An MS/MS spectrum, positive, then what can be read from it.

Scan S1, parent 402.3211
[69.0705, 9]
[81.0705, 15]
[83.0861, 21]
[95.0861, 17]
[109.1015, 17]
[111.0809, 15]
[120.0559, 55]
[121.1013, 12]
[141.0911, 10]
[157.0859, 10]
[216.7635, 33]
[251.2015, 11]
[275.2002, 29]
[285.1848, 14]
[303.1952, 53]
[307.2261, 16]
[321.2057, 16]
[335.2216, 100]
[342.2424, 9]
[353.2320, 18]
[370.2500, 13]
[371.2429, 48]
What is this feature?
Composition C22H44NO5+; not identified further. A better scan would help confirm this. Much of the strong signal is not assigned to this ion. Retention time: 622 s.

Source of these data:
Source given for the study: environmental samples
Sample: extract: PPL solid-phase extraction; material: algae extract 15% in marine DOM; method: laboratory 8
Dataset: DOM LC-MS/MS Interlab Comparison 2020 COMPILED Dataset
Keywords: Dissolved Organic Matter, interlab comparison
